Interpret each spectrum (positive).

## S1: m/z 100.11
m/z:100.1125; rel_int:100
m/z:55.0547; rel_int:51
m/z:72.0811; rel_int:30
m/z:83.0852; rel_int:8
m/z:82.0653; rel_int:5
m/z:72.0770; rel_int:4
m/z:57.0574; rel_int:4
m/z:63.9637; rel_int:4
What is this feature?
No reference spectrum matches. No confident formula. Small ions: 83.0852 C6H11+. RT 16.1 min.

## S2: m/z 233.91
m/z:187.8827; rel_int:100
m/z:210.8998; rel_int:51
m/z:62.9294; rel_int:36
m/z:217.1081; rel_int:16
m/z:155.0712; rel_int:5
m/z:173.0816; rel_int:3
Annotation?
Likely inorganic or metal-containing ion. RT 16.1 min.

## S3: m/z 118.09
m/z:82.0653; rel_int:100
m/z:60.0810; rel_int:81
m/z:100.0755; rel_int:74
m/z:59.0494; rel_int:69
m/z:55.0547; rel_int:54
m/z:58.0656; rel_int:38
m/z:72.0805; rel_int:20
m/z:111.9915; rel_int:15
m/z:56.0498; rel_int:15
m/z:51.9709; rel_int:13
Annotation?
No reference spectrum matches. No confident formula. RT 16.1 min.

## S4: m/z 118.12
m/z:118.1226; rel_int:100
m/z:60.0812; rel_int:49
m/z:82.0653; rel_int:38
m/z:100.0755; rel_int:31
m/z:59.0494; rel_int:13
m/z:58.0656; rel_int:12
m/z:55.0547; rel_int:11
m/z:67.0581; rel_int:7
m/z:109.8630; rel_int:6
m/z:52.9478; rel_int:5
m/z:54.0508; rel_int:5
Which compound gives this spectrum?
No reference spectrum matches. No confident formula. Small ions: 60.0812 C3H10N+, 58.0656 C3H8N+. RT 16.1 min.

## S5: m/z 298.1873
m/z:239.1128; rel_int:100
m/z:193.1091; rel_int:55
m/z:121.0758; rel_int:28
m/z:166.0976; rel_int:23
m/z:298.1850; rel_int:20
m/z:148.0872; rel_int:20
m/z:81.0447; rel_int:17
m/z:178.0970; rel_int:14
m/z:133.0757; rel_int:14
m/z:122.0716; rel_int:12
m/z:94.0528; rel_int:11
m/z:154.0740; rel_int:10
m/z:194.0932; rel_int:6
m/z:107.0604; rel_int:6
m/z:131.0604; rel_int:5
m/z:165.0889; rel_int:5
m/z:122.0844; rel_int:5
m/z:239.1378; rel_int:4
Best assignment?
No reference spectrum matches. No confident formula. Small ions: 166.0976 C8H12N3O+, 148.0872 C8H10N3+, 133.0757 C8H9N2+, 131.0604 C8H7N2+, 122.0716 C6H8N3+, 121.0758 C7H9N2+, 107.0604 C6H7N2+, 81.0447 C4H5N2+. RT 16.1 min.

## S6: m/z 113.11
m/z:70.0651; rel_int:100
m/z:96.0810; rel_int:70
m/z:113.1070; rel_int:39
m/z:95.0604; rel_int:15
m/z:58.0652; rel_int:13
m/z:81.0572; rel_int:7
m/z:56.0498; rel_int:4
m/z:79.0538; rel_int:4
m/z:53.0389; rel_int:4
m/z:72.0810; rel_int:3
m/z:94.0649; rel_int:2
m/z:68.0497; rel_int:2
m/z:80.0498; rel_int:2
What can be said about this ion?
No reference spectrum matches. No confident formula. RT 16.1 min.

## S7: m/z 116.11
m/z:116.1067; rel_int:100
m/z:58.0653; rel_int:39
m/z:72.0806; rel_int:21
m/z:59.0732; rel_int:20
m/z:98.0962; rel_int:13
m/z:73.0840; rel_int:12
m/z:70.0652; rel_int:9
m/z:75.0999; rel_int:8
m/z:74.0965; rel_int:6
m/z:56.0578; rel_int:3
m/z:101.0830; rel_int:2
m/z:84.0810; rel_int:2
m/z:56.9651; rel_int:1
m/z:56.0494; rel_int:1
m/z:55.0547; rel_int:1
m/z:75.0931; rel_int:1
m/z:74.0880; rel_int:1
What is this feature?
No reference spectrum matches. No confident formula. RT 16.2 min.

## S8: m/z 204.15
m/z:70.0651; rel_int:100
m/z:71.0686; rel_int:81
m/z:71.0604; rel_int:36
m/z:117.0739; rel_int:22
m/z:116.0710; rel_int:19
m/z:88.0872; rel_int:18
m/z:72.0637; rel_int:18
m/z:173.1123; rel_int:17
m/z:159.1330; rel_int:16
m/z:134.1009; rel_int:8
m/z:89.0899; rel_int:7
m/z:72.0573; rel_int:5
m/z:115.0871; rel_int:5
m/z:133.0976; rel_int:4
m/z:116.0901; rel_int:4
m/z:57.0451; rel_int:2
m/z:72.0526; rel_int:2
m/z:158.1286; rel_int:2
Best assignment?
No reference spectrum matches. No confident formula. Small ions: 71.0604 C3H7N2+, 70.0651 C4H8N+. RT 16.2 min.

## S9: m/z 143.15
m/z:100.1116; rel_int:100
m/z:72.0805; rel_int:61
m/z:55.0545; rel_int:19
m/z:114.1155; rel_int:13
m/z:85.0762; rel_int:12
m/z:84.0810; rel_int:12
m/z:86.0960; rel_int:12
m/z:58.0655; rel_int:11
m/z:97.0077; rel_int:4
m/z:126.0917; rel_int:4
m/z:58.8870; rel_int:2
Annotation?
Possibly a dimer of the ion at 72.0805. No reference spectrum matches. No confident formula. RT 16.2 min.

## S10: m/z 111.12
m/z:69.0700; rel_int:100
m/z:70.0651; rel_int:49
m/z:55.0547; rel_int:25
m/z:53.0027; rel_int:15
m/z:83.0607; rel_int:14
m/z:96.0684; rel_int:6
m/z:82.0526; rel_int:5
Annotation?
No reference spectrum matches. No confident formula. RT 16.2 min.

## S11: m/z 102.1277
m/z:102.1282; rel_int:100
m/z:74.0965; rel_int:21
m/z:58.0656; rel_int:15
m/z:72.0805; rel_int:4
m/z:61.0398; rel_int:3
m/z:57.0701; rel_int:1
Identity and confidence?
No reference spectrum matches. No confident formula. Small ions: 74.0965 C4H12N+, 72.0805 C4H10N+, 58.0656 C3H8N+. RT 16.2 min.

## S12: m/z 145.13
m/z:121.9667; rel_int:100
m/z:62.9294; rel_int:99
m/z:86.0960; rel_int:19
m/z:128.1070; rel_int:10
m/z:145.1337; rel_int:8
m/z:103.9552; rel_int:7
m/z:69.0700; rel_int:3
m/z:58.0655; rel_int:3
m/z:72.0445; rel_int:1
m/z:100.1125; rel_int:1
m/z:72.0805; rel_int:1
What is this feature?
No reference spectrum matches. No confident formula. RT 16.3 min.

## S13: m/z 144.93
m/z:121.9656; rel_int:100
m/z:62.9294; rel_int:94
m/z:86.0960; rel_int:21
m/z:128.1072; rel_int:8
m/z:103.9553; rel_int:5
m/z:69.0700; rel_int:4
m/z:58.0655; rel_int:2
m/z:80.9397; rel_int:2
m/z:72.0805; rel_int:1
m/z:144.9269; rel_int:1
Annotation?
Likely inorganic or metal-containing ion. This scan alone may not settle the call. RT 16.3 min.

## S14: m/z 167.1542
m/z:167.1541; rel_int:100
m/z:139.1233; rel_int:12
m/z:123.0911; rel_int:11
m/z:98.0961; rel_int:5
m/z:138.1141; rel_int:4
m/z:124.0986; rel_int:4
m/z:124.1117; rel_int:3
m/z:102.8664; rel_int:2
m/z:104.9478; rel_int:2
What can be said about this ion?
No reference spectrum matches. No confident formula. Small ions: 139.1233 C8H15N2+, 124.1117 C8H14N+, 98.0961 C6H12N+. RT 16.3 min.

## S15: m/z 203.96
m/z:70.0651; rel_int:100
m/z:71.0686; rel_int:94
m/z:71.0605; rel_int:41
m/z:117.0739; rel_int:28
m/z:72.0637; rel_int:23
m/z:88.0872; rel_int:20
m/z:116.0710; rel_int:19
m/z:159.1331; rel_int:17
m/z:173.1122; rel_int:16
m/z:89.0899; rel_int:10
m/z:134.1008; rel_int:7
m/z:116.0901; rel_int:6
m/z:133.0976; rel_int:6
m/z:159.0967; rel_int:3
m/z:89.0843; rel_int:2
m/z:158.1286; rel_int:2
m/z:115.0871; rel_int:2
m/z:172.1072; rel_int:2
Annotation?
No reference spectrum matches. No confident formula. RT 16.3 min.

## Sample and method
Sample origin: Homo sapiens
Instrument: Q Exactive
Sample: extract: chloroform/methanol/water (1:3:1); clinical group: resistant hypertension patients; method: pHILIC, Q Exactive, positive mode MS/MS; material: urine; smoking: NonSmoker
Project: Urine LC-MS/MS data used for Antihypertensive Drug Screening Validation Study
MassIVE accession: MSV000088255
